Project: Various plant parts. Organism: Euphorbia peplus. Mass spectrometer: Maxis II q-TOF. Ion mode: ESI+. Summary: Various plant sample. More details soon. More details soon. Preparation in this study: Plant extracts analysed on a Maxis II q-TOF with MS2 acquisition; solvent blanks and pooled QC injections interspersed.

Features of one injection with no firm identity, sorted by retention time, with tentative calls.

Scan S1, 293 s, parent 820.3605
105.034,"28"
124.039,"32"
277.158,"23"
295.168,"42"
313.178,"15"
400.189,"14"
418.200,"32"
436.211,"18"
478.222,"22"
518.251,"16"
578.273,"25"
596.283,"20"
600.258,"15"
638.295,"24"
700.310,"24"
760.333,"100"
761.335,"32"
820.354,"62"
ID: Likely formula C44H53NO14 ([M+H]+, ion C44H54NO14+). Confidence 0.80.
Peak formulas, by exact mass: 105.034 C7H5O+; 124.039 C6H6NO2+; 277.158 C20H21O+; 295.168 C20H23O2+; 313.178 C20H25O3+; 400.189 C26H26NO3+; 418.200 C26H28NO4+; 436.211 C26H30NO5+; 518.251 C31H36NO6+; 700.310 C40H46NO10+; 760.333 C42H50NO12+; 820.354 precursor

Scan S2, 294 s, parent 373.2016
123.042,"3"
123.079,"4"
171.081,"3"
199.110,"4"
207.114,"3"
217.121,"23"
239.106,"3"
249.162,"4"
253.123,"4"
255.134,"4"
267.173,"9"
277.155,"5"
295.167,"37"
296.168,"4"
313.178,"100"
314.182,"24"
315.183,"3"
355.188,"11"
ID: Likely formula C22H28O5 ([M+H]+, ion C22H29O5+). Confidence 0.82.
Peak formulas, by exact mass: 123.079 C8H11O+; 199.110 C14H15O+; 217.121 C14H17O2+; 253.123 C17H17O2+; 267.173 C19H23O+; 277.155 C20H21O+; 295.167 C20H23O2+; 313.178 C20H25O3+; 355.188 C22H27O4+

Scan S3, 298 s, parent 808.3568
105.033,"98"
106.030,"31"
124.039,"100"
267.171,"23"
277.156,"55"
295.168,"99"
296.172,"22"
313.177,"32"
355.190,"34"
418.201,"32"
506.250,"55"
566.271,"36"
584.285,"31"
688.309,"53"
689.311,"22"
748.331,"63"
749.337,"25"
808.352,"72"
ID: [M+H]+ of C43H53NO14; a weak lead is Jatrophane 3, C=C1C(OC(=O)C(C)C)C(O)C(OC(=O)c2cccnc2)C(C)(C)C=CC(C)C(OC(C)=O)C2(O)CC(C)(OC(C)=O)C(OC(=O)c3ccccc3)C2C1OC(C)=O or something close to it. Class: Prenol lipids. Confidence 0.50.
Peak formulas, by exact mass: 105.033 C7H5O+; 106.030 C6H4NO+; 124.039 C6H6NO2+; 267.171 C19H23O+; 277.156 C20H21O+; 295.168 C20H23O2+; 313.177 C20H25O3+; 355.190 C22H27O4+; 506.250 C30H36NO6+; 566.271 C32H40NO8+; 688.309 C39H46NO10+; 748.331 C41H50NO12+; 808.352 precursor

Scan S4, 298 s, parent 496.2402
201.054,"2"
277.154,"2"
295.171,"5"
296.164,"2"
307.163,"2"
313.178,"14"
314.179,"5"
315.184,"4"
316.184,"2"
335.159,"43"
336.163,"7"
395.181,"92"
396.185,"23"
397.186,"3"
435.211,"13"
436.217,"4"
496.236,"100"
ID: Ranked ion formulas (unconfirmed): C21H38NO12+ 0.20.

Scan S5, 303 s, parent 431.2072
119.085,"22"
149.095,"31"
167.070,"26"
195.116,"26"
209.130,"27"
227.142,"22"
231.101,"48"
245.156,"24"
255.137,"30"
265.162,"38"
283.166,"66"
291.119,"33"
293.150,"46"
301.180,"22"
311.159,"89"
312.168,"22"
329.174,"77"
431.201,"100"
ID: The ion is C24H31O7+. Confidence 0.94.
Peak formulas, by exact mass: 119.085 C9H11+; 149.095 C10H13O+; 167.070 C9H11O3+; 195.116 C15H15+; 209.130 C16H17+; 227.142 C16H19O+; 231.101 C14H15O3+; 255.137 C17H19O2+; 265.162 C12H25O6+; 283.166 C19H23O2+; 291.119 C16H19O5+; 293.150 C20H21O2+; 301.180 C19H25O3+; 329.174 C20H25O4+; 431.201 precursor

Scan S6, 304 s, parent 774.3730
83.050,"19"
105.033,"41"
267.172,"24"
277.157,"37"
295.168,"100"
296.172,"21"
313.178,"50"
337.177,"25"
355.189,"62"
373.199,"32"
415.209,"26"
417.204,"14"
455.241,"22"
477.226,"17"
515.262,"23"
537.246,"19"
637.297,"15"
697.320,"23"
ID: Likely formula C40H52O14 ([M+NH4]+, ion C40H56NO14+). Confidence 0.79.
Peak formulas, by exact mass: 83.050 C5H7O+; 105.033 C7H5O+; 267.172 C19H23O+; 277.157 C20H21O+; 295.168 C20H23O2+; 313.178 C20H25O3+; 337.177 C22H25O3+; 355.189 C22H27O4+; 373.199 C22H29O5+; 415.209 C24H31O6+; 417.204 C27H29O4+; 455.241 C27H35O6+; 477.226 C29H33O6+; 515.262 C29H39O8+; 637.297 C36H45O10+; 697.320 C38H49O12+

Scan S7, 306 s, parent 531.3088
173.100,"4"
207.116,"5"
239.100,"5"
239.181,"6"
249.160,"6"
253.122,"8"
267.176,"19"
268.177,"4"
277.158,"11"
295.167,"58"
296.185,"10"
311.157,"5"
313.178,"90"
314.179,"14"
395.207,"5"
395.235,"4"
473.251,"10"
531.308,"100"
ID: Ranked ion formulas (unconfirmed): C26H47N2O7S+ 0.17.

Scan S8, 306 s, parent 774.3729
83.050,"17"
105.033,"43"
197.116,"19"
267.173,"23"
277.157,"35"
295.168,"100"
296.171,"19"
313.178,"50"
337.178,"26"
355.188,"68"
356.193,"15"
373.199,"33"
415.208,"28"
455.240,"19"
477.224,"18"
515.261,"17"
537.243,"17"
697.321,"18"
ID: Likely formula C40H52O14 ([M+NH4]+, ion C40H56NO14+). Confidence 0.79.
Peak formulas, by exact mass: 83.050 C5H7O+; 105.033 C7H5O+; 197.116 C11H17O3+; 267.173 C19H23O+; 277.157 C20H21O+; 295.168 C20H23O2+; 313.178 C20H25O3+; 337.178 C22H25O3+; 355.188 C22H27O4+; 373.199 C22H29O5+; 455.240 C27H35O6+; 477.224 C29H33O6+; 515.261 C29H39O8+; 537.243 C31H37O8+; 697.321 C38H49O12+

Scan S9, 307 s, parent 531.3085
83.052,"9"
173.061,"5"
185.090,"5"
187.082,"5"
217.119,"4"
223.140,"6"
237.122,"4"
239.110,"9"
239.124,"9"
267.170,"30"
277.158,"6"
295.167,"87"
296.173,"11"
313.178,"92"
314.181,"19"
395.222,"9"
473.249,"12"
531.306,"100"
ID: Best ion formula, uncertain: C29H43N2O7+. This ion alone may not settle the call. Confidence 0.50.
Peak formulas, by exact mass: 173.061 C11H9O2+; 185.090 C8H13N2O3+; 217.119 C9H17N2O4+; 237.122 C12H17N2O3+; 239.110 C9H19O7+; 239.124 C8H19N2O6+; 267.170 C14H23N2O3+; 277.158 C20H21O+; 395.222 C25H31O4+; 473.249 C27H37O7+; 531.306 precursor

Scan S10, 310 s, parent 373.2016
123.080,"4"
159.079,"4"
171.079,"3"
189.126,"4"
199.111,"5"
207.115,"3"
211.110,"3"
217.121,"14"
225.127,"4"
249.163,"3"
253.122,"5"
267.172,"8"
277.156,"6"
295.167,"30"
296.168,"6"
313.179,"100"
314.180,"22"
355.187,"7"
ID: Likely formula C22H28O5 ([M+H]+, ion C22H29O5+). Confidence 0.83.
Peak formulas, by exact mass: 199.111 C14H15O+; 217.121 C14H17O2+; 253.122 C17H17O2+; 267.172 C19H23O+; 277.156 C20H21O+; 295.167 C20H23O2+; 313.179 C20H25O3+; 355.187 C22H27O4+

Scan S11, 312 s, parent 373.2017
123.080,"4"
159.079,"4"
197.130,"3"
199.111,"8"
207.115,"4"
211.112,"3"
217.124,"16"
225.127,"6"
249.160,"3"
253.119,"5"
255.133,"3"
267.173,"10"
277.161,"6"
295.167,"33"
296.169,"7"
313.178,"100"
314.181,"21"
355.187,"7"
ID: Likely formula C22H28O5 ([M+H]+, ion C22H29O5+). Confidence 0.83.
Peak formulas, by exact mass: 123.080 C8H11O+; 199.111 C14H15O+; 217.124 C14H17O2+; 225.127 C16H17O+; 253.119 C17H17O2+; 267.173 C19H23O+; 277.161 C20H21O+; 295.167 C20H23O2+; 313.178 C20H25O3+; 355.187 C22H27O4+

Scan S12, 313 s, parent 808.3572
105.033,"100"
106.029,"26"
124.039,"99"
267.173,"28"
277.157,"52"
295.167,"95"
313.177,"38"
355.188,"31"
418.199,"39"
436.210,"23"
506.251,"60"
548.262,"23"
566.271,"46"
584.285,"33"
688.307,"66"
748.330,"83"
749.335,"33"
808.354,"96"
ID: [M+H]+ of C43H53NO14; a weak lead is Jatrophane 3, C=C1C(OC(=O)C(C)C)C(O)C(OC(=O)c2cccnc2)C(C)(C)C=CC(C)C(OC(C)=O)C2(O)CC(C)(OC(C)=O)C(OC(=O)c3ccccc3)C2C1OC(C)=O or something close to it. Class: Prenol lipids. Confidence 0.50.
Peak formulas, by exact mass: 105.033 C7H5O+; 106.029 C6H4NO+; 124.039 C6H6NO2+; 267.173 C19H23O+; 277.157 C20H21O+; 295.167 C20H23O2+; 313.177 C20H25O3+; 355.188 C22H27O4+; 418.199 C26H28NO4+; 436.210 C26H30NO5+; 506.251 C30H36NO6+; 548.262 C32H38NO7+; 566.271 C32H40NO8+; 688.307 C39H46NO10+; 748.330 C41H50NO12+; 808.354 precursor

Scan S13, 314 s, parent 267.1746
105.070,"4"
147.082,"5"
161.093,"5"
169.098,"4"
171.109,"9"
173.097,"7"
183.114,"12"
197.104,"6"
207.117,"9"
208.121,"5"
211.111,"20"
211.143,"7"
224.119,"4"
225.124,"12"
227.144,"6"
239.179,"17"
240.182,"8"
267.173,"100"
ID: [M+H-H2O]+ of C19H24O2; best candidate, uncertain: Methyltrienolone, CC1(O)CCC2C3CCC4=CC(=O)CCC4=C3C=CC21C.

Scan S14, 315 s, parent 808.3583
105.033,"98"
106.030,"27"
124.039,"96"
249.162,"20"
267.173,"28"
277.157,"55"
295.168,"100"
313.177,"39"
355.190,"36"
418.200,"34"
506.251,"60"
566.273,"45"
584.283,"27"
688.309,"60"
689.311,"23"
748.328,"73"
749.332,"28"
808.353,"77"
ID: [M+H]+ of C43H53NO14; a weak lead is Jatrophane 3, C=C1C(OC(=O)C(C)C)C(O)C(OC(=O)c2cccnc2)C(C)(C)C=CC(C)C(OC(C)=O)C2(O)CC(C)(OC(C)=O)C(OC(=O)c3ccccc3)C2C1OC(C)=O or something close to it. Confidence 0.50.
Peak formulas, by exact mass: 105.033 C7H5O+; 106.030 C6H4NO+; 124.039 C6H6NO2+; 249.162 C19H21+; 267.173 C19H23O+; 277.157 C20H21O+; 295.168 C20H23O2+; 313.177 C20H25O3+; 355.190 C22H27O4+; 418.200 C26H28NO4+; 506.251 C30H36NO6+; 688.309 C39H46NO10+; 748.328 C41H50NO12+; 808.353 precursor

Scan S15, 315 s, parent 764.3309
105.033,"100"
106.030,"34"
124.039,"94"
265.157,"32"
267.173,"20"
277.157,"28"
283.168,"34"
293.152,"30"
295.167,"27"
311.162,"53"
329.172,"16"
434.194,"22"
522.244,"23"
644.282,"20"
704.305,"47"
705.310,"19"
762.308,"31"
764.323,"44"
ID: Precursor loses C2H4O2 to 704.305.

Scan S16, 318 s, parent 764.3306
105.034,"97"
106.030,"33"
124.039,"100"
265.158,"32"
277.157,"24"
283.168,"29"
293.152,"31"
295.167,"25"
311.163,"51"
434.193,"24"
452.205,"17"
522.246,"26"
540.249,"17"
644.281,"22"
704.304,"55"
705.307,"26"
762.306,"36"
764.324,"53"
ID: Precursor loses C2H4O2 to 704.304.

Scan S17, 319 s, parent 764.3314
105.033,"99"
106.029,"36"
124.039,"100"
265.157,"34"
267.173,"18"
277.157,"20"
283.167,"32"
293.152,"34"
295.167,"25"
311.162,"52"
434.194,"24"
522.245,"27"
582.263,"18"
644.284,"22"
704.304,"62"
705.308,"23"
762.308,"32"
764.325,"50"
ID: Precursor loses C2H4O2 to 704.304.

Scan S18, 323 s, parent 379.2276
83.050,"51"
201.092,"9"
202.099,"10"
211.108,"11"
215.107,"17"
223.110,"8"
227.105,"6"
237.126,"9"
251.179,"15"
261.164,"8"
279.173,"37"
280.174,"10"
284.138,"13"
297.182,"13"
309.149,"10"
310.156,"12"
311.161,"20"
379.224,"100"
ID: Best ion formula, uncertain: C25H31O3+. Confidence 0.72.
Peak formulas, by exact mass: 83.050 C5H7O+; 201.092 C13H13O2+; 215.107 C14H15O2+; 223.110 C16H15O+; 227.105 C15H15O2+; 237.126 C17H17O+; 251.179 C19H23+; 261.164 C20H21+; 279.173 C20H23O+; 297.182 C20H25O2+; 309.149 C20H21O3+; 311.161 C20H23O3+; 379.224 precursor

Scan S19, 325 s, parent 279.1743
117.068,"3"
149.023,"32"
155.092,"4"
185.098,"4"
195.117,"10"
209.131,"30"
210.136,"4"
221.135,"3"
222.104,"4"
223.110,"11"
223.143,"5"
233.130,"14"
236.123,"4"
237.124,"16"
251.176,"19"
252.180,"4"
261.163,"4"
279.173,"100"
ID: Best ion formula, uncertain: C20H23O+. Confidence 0.59.
Peak formulas, by exact mass: 117.068 C9H9+; 185.098 C13H13O+; 195.117 C15H15+; 209.131 C16H17+; 223.110 C16H15O+; 233.130 C18H17+; 237.124 C17H17O+; 251.176 C19H23+; 261.163 C20H21+; 279.173 precursor

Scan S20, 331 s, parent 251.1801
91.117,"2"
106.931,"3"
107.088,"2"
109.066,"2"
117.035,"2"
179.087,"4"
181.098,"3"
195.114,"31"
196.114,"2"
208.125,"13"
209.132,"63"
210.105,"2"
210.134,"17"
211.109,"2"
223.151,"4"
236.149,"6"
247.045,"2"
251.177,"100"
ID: Best ion formula, uncertain: C19H23+. Confidence 0.53.
Peak formulas, by exact mass: 195.114 C15H15+; 209.132 C16H17+; 251.177 precursor

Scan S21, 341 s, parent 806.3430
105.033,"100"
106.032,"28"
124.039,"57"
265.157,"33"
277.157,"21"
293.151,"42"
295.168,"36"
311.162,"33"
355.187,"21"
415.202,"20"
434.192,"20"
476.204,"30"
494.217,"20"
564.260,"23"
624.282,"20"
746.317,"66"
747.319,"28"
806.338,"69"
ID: Likely formula C43H51NO14 ([M+H]+, ion C43H52NO14+). Confidence 0.78.
Peak formulas, by exact mass: 105.033 C7H5O+; 124.039 C6H6NO2+; 265.157 C19H21O+; 277.157 C20H21O+; 293.151 C20H21O2+; 295.168 C20H23O2+; 311.162 C20H23O3+; 355.187 C22H27O4+; 415.202 C31H27O+; 476.204 C28H30NO6+; 624.282 C34H42NO10+; 746.317 C41H48NO12+; 806.338 precursor

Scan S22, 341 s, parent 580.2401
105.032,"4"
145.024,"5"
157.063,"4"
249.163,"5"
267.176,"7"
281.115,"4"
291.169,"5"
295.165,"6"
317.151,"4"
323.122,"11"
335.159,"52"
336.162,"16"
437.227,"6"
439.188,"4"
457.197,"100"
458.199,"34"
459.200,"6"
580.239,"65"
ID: Likely formula C34H36O7 ([M+Na]+, ion C34H36NaO7+). Class: Prenol lipids. The selected precursor is its M+1 isotope peak. Confidence 0.89.

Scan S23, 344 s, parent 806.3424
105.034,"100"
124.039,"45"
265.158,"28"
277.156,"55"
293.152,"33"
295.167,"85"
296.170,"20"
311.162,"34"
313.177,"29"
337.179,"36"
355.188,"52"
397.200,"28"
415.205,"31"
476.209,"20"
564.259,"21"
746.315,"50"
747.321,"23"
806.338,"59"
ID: Likely formula C43H51NO14 ([M+H]+, ion C43H52NO14+). Confidence 0.78.
Peak formulas, by exact mass: 105.034 C7H5O+; 124.039 C6H6NO2+; 265.158 C19H21O+; 277.156 C20H21O+; 293.152 C20H21O2+; 295.167 C20H23O2+; 311.162 C20H23O3+; 313.177 C20H25O3+; 337.179 C22H25O3+; 355.188 C22H27O4+; 397.200 C24H29O5+; 746.315 C41H48NO12+; 806.338 precursor

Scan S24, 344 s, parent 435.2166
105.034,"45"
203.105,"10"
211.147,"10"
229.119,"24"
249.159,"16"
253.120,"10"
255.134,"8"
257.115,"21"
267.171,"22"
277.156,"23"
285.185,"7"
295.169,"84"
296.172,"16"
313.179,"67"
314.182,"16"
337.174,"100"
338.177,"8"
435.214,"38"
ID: The ion is C27H31O5+. Confidence 0.95.
Peak formulas, by exact mass: 105.034 C7H5O+; 203.105 C13H15O2+; 211.147 C16H19+; 229.119 C15H17O2+; 253.120 C17H17O2+; 257.115 C16H17O3+; 267.171 C19H23O+; 277.156 C20H21O+; 285.185 C19H25O2+; 295.169 C20H23O2+; 313.179 C20H25O3+; 435.214 precursor

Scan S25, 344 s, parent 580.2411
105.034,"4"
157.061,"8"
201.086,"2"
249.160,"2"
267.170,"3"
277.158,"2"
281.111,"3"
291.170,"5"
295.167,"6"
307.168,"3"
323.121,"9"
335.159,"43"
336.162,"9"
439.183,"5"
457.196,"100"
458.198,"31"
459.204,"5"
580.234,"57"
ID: Likely formula C34H36O7 ([M+Na]+, ion C34H36NaO7+). The selected precursor is its M+1 isotope peak. Confidence 0.80.
